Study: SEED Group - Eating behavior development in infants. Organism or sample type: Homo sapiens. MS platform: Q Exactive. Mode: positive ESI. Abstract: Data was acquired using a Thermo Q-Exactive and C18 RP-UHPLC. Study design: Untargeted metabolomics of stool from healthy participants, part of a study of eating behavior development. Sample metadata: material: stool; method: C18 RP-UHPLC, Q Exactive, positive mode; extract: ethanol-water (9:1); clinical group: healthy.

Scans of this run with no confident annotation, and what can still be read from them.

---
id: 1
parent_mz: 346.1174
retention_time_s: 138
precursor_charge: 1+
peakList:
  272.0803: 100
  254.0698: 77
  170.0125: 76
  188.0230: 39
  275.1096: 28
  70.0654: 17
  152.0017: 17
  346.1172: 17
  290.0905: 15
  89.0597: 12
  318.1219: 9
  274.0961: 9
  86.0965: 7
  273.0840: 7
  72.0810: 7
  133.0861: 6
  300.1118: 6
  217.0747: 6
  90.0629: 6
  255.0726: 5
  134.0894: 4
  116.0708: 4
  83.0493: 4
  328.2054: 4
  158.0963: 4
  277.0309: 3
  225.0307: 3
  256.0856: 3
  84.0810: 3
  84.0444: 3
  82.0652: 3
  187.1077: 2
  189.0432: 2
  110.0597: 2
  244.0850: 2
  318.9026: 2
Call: Fragments with one fitting formula: 89.0597 C4H9O2+, 86.0965 C5H12N+, 72.0810 C4H10N+, 70.0654 C4H8N+. No formula scored well. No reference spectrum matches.

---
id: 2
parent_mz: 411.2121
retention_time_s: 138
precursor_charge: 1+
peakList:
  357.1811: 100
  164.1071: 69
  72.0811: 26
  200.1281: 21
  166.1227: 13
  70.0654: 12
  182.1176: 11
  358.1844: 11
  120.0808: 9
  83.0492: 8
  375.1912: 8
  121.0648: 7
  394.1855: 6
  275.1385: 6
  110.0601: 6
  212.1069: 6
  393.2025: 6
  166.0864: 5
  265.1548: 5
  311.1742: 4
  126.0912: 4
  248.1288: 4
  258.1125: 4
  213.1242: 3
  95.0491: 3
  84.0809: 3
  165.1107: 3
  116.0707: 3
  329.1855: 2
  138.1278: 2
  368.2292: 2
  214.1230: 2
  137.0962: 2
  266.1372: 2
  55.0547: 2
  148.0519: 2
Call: Losses from the precursor: 3 H2O to 357.1811. Candidate ion formulas, none certain: C20H31N2O7+ (95% of fragment height). If right, neutral C20H30N2O7, [M+H]+. If C20H31N2O7+: assigned ions: 394.1855 C20H28NO7+, 393.2025 C20H29N2O6+, 375.1912 C20H27N2O5+, 357.1811 C20H25N2O4+, 311.1742 C19H23N2O2+, 275.1385 C15H19N2O3+, 265.1548 C14H21N2O3+, 212.1069 C14H14NO+, 200.1281 C10H18NO3+, 182.1176 C10H16NO2+, 166.1227 C10H16NO+, 166.0864 C9H12NO2+, 164.1071 C10H14NO+, 126.0912 C7H12NO+, 121.0648 C8H9O+, 120.0808 C8H10N+, 110.0601 C6H8NO+, 83.0492 C5H7O+, 72.0811 C4H10N+, 70.0654 C4H8N+. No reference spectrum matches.

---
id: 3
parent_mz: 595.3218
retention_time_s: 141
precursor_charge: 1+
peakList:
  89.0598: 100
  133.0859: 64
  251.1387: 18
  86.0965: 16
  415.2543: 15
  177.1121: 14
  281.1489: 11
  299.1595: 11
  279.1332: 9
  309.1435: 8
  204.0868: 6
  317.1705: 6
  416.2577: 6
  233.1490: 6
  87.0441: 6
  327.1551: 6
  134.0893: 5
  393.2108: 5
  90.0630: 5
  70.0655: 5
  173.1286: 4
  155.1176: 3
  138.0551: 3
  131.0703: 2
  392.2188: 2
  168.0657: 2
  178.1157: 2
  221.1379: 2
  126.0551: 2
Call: Best ion formula, uncertain: C30H47N2O10+. Estimated probability 0.59.
Assigned peaks: 70.0655: C4H8N+; 86.0965: C5H12N+; 87.0441: C4H7O2+; 89.0598: C4H9O2+; 173.1286: C8H17N2O2+; 177.1121: C8H17O4+; 204.0868: C8H14NO5+; 233.1490: C10H21N2O4+; 251.1387: C13H19N2O3+; 279.1332: C14H19N2O4+; 281.1489: C14H21N2O4+; 299.1595: C14H23N2O5+; 309.1435: C15H21N2O5+; 317.1705: C14H25N2O6+; 327.1551: C15H23N2O6+; 393.2108: C18H33O9+; 415.2543: C18H39O10+

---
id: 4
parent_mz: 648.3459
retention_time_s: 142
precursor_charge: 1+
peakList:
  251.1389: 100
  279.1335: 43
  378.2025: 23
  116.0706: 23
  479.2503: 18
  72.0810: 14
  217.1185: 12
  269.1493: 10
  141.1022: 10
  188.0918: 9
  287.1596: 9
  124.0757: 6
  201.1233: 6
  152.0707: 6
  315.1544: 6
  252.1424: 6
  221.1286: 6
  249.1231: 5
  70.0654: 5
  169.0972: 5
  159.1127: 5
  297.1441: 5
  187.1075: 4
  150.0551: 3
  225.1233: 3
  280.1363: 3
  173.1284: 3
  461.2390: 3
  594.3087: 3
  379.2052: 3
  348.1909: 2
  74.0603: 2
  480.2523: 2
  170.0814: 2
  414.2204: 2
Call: Fragments with one fitting formula: 152.0707 C8H10NO2+, 141.1022 C7H13N2O+, 124.0757 C7H10NO+, 116.0706 C5H10NO2+, 72.0810 C4H10N+, 70.0654 C4H8N+. No formula scored well. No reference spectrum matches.

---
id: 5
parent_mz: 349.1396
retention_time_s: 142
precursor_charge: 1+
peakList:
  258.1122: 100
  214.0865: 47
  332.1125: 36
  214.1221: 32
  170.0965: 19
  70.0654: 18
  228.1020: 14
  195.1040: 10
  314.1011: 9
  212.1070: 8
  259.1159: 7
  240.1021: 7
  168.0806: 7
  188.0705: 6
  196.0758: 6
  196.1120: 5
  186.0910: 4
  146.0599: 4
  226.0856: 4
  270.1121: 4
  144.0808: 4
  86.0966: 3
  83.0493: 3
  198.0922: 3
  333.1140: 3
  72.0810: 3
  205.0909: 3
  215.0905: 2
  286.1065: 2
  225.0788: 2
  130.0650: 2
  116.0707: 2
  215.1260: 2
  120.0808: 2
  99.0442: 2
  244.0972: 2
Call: Probably not a sample metabolite as such: calcium adduct ion, CaC13H27NO7+. Estimated probability 0.51.

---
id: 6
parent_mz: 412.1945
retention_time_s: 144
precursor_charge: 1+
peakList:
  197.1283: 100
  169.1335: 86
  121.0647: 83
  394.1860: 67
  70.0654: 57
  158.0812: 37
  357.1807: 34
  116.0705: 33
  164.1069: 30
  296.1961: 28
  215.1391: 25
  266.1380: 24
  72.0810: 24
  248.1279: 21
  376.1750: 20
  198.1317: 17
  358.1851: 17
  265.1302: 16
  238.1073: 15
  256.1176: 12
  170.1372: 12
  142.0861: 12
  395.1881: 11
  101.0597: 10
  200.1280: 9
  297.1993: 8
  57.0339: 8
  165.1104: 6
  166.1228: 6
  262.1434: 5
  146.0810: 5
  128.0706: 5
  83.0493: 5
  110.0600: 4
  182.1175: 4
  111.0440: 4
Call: Best ion formula, uncertain: C20H30NO8+. A better scan would help confirm this. Estimated probability 0.62.
Assigned peaks: 57.0339: C3H5O+; 70.0654: C4H8N+; 72.0810: C4H10N+; 83.0493: C5H7O+; 101.0597: C5H9O2+; 110.0600: C6H8NO+; 116.0705: C5H10NO2+; 121.0647: C8H9O+; 128.0706: C6H10NO2+; 142.0861: C7H12NO2+; 146.0810: C6H12NO3+; 158.0812: C7H12NO3+; 164.1069: C10H14NO+; 166.1228: C10H16NO+; 182.1175: C10H16NO2+; 200.1280: C10H18NO3+; 238.1073: C12H16NO4+; 248.1279: C14H18NO3+; 256.1176: C12H18NO5+; 262.1434: C15H20NO3+; 265.1302: C14H19NO4+•; 266.1380: C14H20NO4+; 376.1750: C20H26NO6+ loss of 2 H2O; 394.1860: C20H28NO7+ loss of H2O

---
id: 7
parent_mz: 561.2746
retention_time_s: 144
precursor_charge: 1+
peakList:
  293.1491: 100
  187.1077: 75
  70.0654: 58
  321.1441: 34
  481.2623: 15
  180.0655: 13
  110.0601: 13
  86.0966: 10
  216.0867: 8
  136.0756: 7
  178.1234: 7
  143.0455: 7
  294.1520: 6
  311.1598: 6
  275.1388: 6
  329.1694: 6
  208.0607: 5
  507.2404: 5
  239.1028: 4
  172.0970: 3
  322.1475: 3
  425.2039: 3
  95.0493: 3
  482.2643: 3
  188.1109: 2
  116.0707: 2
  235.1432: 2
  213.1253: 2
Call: Fragments with one fitting formula: 143.0455 C5H7N2O3+, 136.0756 C8H10NO+, 110.0601 C6H8NO+, 86.0966 C5H12N+, 70.0654 C4H8N+. No formula scored well. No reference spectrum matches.

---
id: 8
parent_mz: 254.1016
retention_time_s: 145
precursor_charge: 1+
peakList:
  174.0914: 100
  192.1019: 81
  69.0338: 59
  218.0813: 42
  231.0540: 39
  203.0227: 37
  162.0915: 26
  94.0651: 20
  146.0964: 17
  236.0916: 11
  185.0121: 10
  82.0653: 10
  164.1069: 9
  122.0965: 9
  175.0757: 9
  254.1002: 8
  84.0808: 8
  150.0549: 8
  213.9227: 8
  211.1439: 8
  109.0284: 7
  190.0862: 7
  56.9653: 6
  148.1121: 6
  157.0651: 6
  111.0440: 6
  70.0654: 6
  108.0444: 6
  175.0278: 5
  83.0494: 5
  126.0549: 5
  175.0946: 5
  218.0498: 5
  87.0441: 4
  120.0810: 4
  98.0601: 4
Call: Likely formula C12H15NO5 ([M+H]+, ion C12H16NO5+). Estimated probability 0.90.
Assigned peaks: 69.0338: C4H5O+; 70.0654: C4H8N+; 82.0653: C5H8N+; 83.0494: C5H7O+; 84.0808: C5H10N+; 87.0441: C4H7O2+; 94.0651: C6H8N+; 98.0601: C5H8NO+; 108.0444: C6H6NO+; 109.0284: C6H5O2+; 111.0440: C6H7O2+; 120.0810: C8H10N+; 122.0965: C8H12N+; 126.0549: C6H8NO2+; 146.0964: C10H12N+; 148.1121: C10H14N+; 150.0549: C8H8NO2+; 157.0651: C11H9O+ loss of CH7NO4; 162.0915: C10H12NO+ loss of C2H4O4; 164.1069: C10H14NO+ loss of C2H2O4; 174.0914: C11H12NO+ loss of CH4O4; 175.0757: C11H11O2+ loss of CH5NO3; 190.0862: C11H12NO2+ loss of CH2O2 + H2O; 192.1019: C11H14NO2+ loss of CH2O3; 218.0813: C12H12NO3+ loss of 2 H2O; 236.0916: C12H14NO4+ loss of H2O; 254.1002: C12H16NO5+ precursor
Ranked candidates for C12H15NO5 [M+H]+: 0.44 CC(O)C1C(=O)N2C(C(=O)O)=C3CCCOC3C12; 0.56 not listed

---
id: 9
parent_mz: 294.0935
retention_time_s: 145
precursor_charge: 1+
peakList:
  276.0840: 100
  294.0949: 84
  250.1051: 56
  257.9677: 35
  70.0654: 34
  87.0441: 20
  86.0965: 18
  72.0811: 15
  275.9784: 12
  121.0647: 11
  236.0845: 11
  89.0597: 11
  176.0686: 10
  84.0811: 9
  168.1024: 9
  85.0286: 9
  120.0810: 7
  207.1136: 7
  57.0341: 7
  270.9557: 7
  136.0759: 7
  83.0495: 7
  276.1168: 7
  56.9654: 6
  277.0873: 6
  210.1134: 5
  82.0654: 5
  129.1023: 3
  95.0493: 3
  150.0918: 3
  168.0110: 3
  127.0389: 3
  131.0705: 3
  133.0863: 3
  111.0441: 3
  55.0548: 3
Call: Losses from the precursor: H2O to 276.0840, CO2 to 250.1051. Fragments with one fitting formula: 168.1024 C9H14NO2+, 136.0759 C8H10NO+, 121.0647 C8H9O+, 120.0810 C8H10N+, 89.0597 C4H9O2+, 87.0441 C4H7O2+, 86.0965 C5H12N+, 85.0286 C4H5O2+, 84.0811 C5H10N+, 83.0495 C5H7O+, 72.0811 C4H10N+, 70.0654 C4H8N+, 57.0341 C3H5O+. No formula scored well. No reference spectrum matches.

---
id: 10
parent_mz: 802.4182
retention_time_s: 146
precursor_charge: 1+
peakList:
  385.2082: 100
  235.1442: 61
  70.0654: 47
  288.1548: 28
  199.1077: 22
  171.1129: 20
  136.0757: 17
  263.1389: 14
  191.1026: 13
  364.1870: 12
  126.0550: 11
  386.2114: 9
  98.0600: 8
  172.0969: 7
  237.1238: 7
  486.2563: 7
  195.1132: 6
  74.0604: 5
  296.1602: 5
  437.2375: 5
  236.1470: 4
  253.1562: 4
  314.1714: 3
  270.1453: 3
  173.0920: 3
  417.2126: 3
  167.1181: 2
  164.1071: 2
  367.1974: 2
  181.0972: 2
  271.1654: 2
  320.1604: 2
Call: Fragments with one fitting formula: 172.0969 C8H14NO3+, 171.1129 C8H15N2O2+, 136.0757 C8H10NO+, 126.0550 C6H8NO2+, 98.0600 C5H8NO+, 74.0604 C3H8NO+, 70.0654 C4H8N+. No formula scored well. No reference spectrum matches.

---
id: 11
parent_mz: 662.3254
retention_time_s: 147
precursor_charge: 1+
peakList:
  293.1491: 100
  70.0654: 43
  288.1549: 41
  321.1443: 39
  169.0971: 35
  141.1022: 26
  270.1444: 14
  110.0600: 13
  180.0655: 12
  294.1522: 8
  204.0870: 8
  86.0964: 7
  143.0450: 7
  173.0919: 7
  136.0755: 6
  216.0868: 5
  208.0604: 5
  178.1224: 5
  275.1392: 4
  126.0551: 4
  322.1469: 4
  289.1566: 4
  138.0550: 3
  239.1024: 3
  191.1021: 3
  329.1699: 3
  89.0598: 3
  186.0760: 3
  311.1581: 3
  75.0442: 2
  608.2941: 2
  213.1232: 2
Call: Fragments with one fitting formula: 173.0919 C7H13N2O3+, 169.0971 C8H13N2O2+, 143.0450 C5H7N2O3+, 141.1022 C7H13N2O+, 136.0755 C8H10NO+, 110.0600 C6H8NO+, 86.0964 C5H12N+, 70.0654 C4H8N+. Candidate ion formulas, none certain: C37H48N3O6S+ (100% of fragment height). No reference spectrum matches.

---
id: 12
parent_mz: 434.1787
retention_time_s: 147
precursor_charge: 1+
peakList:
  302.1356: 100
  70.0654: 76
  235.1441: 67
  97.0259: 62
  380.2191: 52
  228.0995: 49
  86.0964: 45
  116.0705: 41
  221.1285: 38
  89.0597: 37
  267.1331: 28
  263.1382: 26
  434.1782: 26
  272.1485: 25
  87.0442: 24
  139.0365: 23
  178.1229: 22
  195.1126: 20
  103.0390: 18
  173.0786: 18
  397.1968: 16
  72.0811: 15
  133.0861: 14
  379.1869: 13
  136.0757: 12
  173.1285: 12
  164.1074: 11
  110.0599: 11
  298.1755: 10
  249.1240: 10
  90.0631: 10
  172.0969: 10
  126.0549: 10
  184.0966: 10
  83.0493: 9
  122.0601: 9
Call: Best ion formula, uncertain: C20H29NNaO8+. This ion alone may not settle the call. Estimated probability 0.75.
Assigned peaks: 70.0654: C4H8N+; 72.0811: C4H10N+; 83.0493: C5H7O+; 86.0964: C5H12N+; 87.0442: C4H7O2+; 89.0597: C4H9O2+; 97.0259: C3H6NaO2+; 103.0390: C4H7O3+; 110.0599: C6H8NO+; 116.0705: C5H10NO2+; 122.0601: C7H8NO+; 126.0549: C6H8NO2+; 136.0757: C8H10NO+; 139.0365: C5H8NaO3+; 164.1074: C10H14NO+; 172.0969: C8H14NO3+; 173.0786: C6H14NaO4+; 178.1229: C11H16NO+; 184.0966: C9H14NO3+; 228.0995: C12H15NNaO2+; 249.1240: C16H18NaO+; 272.1485: C13H22NO5+; 302.1356: C15H21NNaO4+; 434.1782: C20H29NNaO8+ precursor

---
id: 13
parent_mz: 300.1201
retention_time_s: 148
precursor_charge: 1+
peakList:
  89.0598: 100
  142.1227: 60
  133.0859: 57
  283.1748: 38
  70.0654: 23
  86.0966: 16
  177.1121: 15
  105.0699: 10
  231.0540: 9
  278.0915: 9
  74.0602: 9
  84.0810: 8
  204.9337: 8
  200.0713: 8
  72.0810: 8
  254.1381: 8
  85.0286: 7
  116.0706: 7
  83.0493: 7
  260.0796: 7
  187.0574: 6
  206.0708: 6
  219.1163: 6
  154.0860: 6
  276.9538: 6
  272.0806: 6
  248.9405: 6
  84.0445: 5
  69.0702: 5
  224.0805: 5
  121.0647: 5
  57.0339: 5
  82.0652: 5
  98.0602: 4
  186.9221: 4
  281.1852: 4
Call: Best ion formula, uncertain: C15H19NNaO4+. Estimated probability 0.61.
Assigned peaks: 57.0339: C3H5O+; 69.0702: C5H9+; 70.0654: C4H8N+; 72.0810: C4H10N+; 74.0602: C3H8NO+; 82.0652: C5H8N+; 83.0493: C5H7O+; 84.0445: C4H6NO+; 84.0810: C5H10N+; 85.0286: C4H5O2+; 86.0966: C5H12N+; 98.0602: C5H8NO+; 105.0699: C8H9+; 116.0706: C5H10NO2+; 121.0647: C8H9O+; 142.1227: C8H16NO+; 154.0860: C8H12NO2+; 200.0713: C12H10NO2+

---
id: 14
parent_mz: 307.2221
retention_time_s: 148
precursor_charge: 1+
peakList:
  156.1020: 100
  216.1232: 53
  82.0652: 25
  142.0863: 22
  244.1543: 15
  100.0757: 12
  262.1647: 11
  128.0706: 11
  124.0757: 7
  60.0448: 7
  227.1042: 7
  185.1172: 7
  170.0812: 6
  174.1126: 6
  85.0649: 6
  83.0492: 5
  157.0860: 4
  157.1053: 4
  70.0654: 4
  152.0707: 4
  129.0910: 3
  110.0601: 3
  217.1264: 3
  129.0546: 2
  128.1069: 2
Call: Best ion formula, uncertain: C14H31N2O5+. Estimated probability 0.63.
Assigned peaks: 60.0448: C2H6NO+; 70.0654: C4H8N+; 82.0652: C5H8N+; 83.0492: C5H7O+; 85.0649: C5H9O+; 100.0757: C5H10NO+; 124.0757: C7H10NO+; 128.0706: C6H10NO2+; 142.0863: C7H12NO2+; 152.0707: C8H10NO2+; 156.1020: C8H14NO2+; 157.0860: C8H13O3+; 174.1126: C8H16NO3+; 244.1543: C12H22NO4+ loss of C2H9NO; 262.1647: C12H24NO5+ loss of C2H7N

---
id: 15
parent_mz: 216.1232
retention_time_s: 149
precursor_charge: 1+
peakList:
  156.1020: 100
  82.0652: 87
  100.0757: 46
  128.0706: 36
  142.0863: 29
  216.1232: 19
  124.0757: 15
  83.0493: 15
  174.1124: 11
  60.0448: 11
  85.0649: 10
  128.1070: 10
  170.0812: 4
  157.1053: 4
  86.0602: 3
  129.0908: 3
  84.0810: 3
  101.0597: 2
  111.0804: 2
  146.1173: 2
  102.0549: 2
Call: Likely formula C10H17NO4 ([M+H]+, ion C10H18NO4+). Estimated probability 0.82.
Assigned peaks: 60.0448: C2H6NO+; 82.0652: C5H8N+; 83.0493: C5H7O+; 85.0649: C5H9O+; 100.0757: C5H10NO+; 124.0757: C7H10NO+ loss of C3H8O3; 128.0706: C6H10NO2+ loss of C4H8O2; 128.1070: C7H14NO+ loss of C3H4O3; 142.0863: C7H12NO2+ loss of C3H6O2; 156.1020: C8H14NO2+ loss of C2H4O2; 170.0812: C8H12NO3+ loss of C2H6O; 174.1124: C8H16NO3+ loss of C2H2O; 216.1232: C10H18NO4+ precursor

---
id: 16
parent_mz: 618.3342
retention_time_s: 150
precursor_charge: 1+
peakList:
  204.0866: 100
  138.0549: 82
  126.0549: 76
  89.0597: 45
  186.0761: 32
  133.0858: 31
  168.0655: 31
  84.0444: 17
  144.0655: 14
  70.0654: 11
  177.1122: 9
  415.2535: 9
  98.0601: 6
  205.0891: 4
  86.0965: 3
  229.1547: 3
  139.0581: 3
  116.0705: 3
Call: Likely formula C26H51NO15 ([M+H]+, ion C26H52NO15+). Estimated probability 0.89.
Assigned peaks: 70.0654: C4H8N+; 84.0444: C4H6NO+; 89.0597: C4H9O2+; 98.0601: C5H8NO+; 126.0549: C6H8NO2+; 138.0549: C7H8NO2+; 144.0655: C6H10NO3+; 168.0655: C8H10NO3+; 177.1122: C8H17O4+; 186.0761: C8H12NO4+; 204.0866: C8H14NO5+; 415.2535: C18H39O10+
Ranked candidates for C26H51NO15 [M+H]+: 0.19 CC(=O)NC1C(OCCOCCOCCOCCOCCOCCOCCOCCOCCO)OC(CO)C(O)C1O (in silico); 0.81 not listed
